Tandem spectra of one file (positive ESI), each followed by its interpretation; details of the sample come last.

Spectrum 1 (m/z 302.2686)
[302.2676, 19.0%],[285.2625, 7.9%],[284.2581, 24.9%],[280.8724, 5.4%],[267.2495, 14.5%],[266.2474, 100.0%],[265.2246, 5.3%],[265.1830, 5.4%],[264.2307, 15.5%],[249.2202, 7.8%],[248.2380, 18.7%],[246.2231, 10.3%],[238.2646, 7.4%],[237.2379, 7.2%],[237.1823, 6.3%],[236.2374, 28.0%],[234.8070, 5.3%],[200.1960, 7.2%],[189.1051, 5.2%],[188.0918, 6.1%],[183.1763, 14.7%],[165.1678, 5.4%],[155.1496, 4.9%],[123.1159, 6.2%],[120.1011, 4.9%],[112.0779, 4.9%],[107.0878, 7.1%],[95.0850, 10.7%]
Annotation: Losses from the precursor: H2O to 284.2581, 2 H2O to 266.2474, 3 H2O to 248.2380. Fragment formulas: 284.2581 C17H34NO2+, 266.2474 C17H32NO+, 248.2380 C17H30N+, 236.2374 C16H30N+. Tentatively the lipid SPB 17:1;O3 (C17H35NO3, [M+H]+). Elutes at 5.0 min.

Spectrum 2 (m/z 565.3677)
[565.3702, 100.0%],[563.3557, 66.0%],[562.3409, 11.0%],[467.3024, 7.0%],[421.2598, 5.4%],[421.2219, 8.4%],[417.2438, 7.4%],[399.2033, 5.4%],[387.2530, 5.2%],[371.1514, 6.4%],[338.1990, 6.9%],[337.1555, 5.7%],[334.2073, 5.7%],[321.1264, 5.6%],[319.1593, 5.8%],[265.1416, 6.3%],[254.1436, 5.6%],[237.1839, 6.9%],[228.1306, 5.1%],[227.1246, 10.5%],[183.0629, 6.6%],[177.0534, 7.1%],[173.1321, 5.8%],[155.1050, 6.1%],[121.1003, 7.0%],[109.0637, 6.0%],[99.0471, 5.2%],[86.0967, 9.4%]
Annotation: Low-mass fragments fit 173.1321 C13H17+, 86.0967 C5H12N+. Formula: undetermined. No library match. Elutes at 4.9 min.

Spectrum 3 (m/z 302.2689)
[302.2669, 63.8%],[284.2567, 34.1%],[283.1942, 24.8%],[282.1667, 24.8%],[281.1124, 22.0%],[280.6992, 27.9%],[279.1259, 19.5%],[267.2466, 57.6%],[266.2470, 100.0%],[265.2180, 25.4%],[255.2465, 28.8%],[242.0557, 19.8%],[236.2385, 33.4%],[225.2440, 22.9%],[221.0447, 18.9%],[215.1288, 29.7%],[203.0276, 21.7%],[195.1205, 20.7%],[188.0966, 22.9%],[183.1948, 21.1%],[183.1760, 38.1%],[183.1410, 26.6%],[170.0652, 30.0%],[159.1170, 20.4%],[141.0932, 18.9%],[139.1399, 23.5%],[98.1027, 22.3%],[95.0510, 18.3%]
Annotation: Losses from the precursor: H2O to 284.2567, 2 H2O to 266.2470. Fragment formulas: 284.2567 C17H34NO2+, 266.2470 C17H32NO+. Ion formula C17H36NO3+; adduct and structure open. Some main peaks are unassigned, so the spectrum may be mixed. Elutes at 5.0 min.

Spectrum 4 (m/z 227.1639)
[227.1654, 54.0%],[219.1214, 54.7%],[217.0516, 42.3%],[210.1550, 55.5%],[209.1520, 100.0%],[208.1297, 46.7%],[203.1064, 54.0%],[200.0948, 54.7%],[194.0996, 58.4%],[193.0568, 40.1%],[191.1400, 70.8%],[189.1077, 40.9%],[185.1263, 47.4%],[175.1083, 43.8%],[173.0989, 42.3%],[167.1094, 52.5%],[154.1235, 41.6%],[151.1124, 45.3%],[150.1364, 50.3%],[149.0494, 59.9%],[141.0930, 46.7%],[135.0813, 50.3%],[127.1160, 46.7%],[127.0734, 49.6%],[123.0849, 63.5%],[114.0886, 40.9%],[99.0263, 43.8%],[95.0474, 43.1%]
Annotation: Tentative composition C13H23O3+. Some main peaks are unassigned, so the spectrum may be mixed. Elutes at 4.8 min.

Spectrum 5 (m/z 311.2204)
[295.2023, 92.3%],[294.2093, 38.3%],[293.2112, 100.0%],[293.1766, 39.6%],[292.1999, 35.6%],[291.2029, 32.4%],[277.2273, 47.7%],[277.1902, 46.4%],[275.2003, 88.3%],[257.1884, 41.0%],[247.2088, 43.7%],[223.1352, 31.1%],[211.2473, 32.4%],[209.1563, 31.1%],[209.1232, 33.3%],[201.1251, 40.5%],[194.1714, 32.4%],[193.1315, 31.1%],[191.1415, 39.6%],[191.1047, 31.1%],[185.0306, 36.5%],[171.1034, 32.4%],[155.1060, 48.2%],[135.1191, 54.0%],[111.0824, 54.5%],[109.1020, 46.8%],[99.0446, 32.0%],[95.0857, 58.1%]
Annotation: Losses from the precursor: 2 H2O to 275.2003, 3 H2O to 257.1884. Tentative composition C18H31O4+. Some main peaks are unassigned, so the spectrum may be mixed. Elutes at 5.2 min.

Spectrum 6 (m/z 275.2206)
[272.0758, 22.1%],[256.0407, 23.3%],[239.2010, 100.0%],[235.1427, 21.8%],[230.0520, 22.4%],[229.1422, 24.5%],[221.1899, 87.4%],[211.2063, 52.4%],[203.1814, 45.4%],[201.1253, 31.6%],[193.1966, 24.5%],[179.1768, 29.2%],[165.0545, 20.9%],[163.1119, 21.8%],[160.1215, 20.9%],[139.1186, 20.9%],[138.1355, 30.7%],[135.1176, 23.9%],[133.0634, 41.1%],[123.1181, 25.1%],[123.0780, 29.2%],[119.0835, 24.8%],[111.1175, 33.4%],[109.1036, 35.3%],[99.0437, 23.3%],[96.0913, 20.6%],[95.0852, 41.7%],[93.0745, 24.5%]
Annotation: Losses from the precursor: 3 H2O to 221.1899. Tentative composition C15H31O4+. Another ion of the same compound would help confirm this. Elutes at 5.1 min.

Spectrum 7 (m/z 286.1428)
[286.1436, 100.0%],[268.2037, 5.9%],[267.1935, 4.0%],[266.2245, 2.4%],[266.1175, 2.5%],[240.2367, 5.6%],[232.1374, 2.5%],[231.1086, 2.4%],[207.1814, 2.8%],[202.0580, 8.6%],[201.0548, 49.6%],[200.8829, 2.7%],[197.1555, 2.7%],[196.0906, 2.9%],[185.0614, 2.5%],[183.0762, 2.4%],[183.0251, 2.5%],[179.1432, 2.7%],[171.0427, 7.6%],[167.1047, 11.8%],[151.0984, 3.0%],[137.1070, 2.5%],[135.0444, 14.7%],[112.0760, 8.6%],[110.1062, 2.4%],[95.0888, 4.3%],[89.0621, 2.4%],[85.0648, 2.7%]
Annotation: Fragment formulas: 201.0548 C12H9O3+, 135.0444 C8H7O2+, 112.0760 C6H10NO+, 85.0648 C5H9O+. [M+H]+ of C17H19NO3; a weak lead is Piperine, O=C(C=CC=Cc1ccc2c(c1)OCO2)N1CCCCC1 or something close to it. Likely class: Benzodioxoles. Elutes at 5.2 min.
Ranked candidates for C17H19NO3 [M+H]+: 0.32 Piperine, O=C(C=CC=Cc1ccc2c(c1)OCO2)N1CCCCC1; 0.07 CC1CCCN1C(=O)C=CC=Cc1ccc2c(c1)OCO2; 0.61 other

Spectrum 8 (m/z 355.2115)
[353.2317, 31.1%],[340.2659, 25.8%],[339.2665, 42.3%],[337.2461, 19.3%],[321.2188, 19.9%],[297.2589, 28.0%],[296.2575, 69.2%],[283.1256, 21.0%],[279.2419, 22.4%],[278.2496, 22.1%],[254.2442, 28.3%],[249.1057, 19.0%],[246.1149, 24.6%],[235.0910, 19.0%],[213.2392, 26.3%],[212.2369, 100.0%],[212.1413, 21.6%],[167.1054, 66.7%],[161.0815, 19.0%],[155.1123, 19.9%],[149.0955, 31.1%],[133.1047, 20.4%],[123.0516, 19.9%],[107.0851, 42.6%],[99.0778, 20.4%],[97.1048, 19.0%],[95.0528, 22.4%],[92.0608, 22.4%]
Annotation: Low-mass fragments fit 107.0851 C8H11+. Formula: undetermined. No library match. Elutes at 4.9 min.

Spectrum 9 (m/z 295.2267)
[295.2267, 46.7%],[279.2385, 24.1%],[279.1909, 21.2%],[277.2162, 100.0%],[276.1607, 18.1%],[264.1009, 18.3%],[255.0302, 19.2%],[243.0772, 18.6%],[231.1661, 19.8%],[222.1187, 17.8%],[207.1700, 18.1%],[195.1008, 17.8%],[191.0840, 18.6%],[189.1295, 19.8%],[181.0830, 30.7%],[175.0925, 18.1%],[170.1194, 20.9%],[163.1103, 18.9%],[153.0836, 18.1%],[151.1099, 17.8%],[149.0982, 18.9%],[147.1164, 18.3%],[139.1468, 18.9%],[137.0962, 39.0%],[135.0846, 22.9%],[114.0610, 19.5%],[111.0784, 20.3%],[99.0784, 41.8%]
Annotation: Losses from the precursor: H2O to 277.2162. Peaks explained: 277.2162 C18H29O2+, 195.1008 C11H15O3+, 147.1164 C11H15+, 137.0962 C9H13O+. Ion formula C18H31O3+; adduct and structure open. Some main peaks are unassigned, so the spectrum may be mixed. Elutes at 4.9 min.

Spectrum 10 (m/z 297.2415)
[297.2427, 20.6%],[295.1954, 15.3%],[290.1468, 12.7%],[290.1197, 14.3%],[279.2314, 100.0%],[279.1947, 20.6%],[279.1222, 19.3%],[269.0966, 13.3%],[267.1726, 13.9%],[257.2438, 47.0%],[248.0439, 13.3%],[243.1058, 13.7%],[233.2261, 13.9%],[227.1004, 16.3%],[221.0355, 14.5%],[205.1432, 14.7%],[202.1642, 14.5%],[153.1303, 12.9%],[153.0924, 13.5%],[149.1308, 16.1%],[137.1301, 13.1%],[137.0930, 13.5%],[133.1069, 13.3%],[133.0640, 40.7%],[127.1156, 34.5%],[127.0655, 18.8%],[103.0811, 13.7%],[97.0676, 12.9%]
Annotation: Losses from the precursor: H2O to 279.2314, CH2O2 + H2O to 233.2261. Main product ions: 279.2314 C18H31O2+, 233.2261 C17H29+, 133.0640 C9H9O+. Tentative composition C18H33O3+. Some main peaks are unassigned, so the spectrum may be mixed. Elutes at 5.1 min.

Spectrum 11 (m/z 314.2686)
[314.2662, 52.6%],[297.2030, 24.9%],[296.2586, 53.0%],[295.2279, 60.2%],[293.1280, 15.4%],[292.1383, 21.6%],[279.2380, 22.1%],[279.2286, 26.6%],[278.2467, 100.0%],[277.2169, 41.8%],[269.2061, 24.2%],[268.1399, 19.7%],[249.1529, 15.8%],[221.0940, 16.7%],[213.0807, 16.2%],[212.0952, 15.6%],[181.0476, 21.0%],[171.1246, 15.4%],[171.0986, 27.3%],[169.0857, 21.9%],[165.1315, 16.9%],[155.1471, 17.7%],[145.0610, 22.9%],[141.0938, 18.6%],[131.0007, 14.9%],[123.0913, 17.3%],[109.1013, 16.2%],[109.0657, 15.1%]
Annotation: Losses from the precursor: H2O to 296.2586, 2 H2O to 278.2467. Low-mass fragments fit 109.1013 C8H13+, 109.0657 C7H9O+. Ranked ion formulas (unconfirmed): C18H36NO3+ 0.33. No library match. Elutes at 5.0 min.

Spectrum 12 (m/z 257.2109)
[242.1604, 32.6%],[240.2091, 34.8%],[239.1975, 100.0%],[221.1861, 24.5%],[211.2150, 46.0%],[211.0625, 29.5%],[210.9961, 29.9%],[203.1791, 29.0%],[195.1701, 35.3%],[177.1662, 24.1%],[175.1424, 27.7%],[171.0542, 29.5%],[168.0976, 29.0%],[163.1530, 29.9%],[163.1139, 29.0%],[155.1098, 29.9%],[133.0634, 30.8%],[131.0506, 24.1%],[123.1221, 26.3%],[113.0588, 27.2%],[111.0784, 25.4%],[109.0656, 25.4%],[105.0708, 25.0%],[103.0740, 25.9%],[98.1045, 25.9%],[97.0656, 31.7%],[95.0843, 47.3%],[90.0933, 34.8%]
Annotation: Losses from the precursor: 3 H2O to 203.1791. Assigned ions: 203.1791 C15H23+, 97.0656 C6H9O+. Ion formula C15H29O3+; adduct and structure open. Some main peaks are unassigned, so the spectrum may be mixed. Elutes at 5.1 min.

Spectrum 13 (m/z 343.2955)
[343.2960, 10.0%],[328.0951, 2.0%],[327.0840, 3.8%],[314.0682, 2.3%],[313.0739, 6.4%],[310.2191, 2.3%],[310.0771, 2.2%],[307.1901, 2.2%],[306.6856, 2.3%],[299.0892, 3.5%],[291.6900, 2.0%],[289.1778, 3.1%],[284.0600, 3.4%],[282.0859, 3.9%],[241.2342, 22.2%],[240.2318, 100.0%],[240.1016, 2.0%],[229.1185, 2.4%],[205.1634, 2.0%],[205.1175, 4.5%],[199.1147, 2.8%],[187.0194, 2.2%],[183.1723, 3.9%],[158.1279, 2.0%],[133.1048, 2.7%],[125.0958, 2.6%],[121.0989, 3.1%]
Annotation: Ion formula C19H39N2O3+; adduct and structure open. This scan alone may not settle the call. Elutes at 4.9 min.

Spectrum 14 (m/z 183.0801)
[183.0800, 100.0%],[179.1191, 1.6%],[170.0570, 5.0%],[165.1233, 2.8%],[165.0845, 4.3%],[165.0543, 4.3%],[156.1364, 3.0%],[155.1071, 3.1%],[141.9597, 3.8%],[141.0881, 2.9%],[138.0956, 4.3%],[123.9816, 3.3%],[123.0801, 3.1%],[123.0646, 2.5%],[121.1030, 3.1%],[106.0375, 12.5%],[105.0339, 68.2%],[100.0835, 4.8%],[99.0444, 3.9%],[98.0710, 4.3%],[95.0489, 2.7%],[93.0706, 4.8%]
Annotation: Losses from the precursor: C6H6 to 105.0339. Tentatively Benzophenone, O=C(c1ccccc1)c1ccccc1 (C13H10O, [M+H]+). Elutes at 5.2 min.
Ranked candidates for C13H10O [M+H]+: 0.54 Benzophenone, O=C(c1ccccc1)c1ccccc1; 0.46 other

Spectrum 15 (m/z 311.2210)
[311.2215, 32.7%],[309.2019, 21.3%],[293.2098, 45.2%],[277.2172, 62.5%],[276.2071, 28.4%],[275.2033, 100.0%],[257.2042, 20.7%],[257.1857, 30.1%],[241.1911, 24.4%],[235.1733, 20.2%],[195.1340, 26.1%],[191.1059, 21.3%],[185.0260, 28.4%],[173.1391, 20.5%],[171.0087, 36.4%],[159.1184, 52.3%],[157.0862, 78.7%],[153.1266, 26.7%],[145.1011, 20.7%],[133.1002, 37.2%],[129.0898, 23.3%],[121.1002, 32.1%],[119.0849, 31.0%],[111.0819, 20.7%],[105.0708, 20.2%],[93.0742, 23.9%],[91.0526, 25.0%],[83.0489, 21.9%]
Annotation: Losses from the precursor: H2O to 293.2098. Low-mass fragments fit 119.0849 C9H11+, 105.0708 C8H9+. Formula: undetermined. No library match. Elutes at 5.2 min.

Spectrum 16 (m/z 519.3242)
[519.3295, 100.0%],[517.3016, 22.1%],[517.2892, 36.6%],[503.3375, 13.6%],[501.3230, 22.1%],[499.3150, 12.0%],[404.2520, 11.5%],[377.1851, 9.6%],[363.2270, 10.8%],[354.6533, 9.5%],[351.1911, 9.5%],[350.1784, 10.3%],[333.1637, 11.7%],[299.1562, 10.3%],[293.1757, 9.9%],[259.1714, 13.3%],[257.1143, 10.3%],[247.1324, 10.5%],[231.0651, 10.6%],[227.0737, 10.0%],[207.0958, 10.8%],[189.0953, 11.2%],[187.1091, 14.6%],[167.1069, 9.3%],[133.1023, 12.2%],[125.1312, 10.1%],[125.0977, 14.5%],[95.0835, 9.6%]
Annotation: Low-mass fragments fit 133.1023 C10H13+. Formula: undetermined. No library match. Elutes at 4.9 min.

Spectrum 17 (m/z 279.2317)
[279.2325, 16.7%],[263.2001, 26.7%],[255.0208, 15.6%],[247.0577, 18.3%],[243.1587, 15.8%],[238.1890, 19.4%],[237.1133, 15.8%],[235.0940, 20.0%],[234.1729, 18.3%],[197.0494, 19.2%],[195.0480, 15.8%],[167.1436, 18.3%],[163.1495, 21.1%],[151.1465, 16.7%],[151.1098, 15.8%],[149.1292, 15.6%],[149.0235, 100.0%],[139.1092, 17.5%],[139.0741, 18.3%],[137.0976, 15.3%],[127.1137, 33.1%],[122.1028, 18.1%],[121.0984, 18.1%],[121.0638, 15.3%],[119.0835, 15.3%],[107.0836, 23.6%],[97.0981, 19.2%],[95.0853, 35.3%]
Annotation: Peaks explained: 263.2001 C17H27O2+, 167.1436 C11H19O+, 121.0638 C8H9O+, 95.0853 C7H11+. Tentative composition C18H31O2+. Some main peaks are unassigned, so the spectrum may be mixed. Elutes at 5.1 min.

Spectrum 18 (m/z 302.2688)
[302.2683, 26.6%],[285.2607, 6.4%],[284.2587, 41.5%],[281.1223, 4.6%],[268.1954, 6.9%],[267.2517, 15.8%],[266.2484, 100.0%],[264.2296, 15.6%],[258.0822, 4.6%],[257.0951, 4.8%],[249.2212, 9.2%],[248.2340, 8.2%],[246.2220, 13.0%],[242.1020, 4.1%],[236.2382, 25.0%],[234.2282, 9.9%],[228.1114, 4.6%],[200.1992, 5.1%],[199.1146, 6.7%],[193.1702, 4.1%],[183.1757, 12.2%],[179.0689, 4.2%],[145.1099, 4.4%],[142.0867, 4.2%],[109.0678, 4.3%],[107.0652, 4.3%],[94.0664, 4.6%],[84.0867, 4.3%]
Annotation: Losses from the precursor: H2O to 284.2587, 2 H2O to 266.2484. Tentative composition C17H36NO3+. This scan alone may not settle the call. Elutes at 5.1 min.
Ranked candidates for C17H35NO3 [M+H]+: 0.05 2-(hydroxymethyl)-6-undecylpiperidine-3,4-diol, CCCCCCCCCCCC1CC(O)C(O)C(CO)N1; 0.05 2-dodecyl-5-(hydroxymethyl)pyrrolidine-3,4-diol, CCCCCCCCCCCCC1NC(CO)C(O)C1O; 0.90 other

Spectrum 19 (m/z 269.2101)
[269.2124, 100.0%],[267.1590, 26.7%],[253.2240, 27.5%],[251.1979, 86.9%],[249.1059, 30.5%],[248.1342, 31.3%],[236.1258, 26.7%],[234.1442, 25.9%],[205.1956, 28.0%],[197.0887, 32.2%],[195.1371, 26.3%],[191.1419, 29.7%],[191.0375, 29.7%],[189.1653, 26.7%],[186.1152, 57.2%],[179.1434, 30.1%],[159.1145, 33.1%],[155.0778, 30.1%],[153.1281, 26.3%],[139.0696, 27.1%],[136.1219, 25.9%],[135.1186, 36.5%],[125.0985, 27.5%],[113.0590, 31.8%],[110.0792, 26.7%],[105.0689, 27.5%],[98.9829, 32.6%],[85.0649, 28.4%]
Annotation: Tentative composition C16H29O3+. This scan alone may not settle the call. Some main peaks are unassigned, so the spectrum may be mixed. Elutes at 4.9 min.

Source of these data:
Species: Homo sapiens
Acquired on: maXis
This injection: material: skin of right hand
Study: Amazon urbanization skin and environmental samples
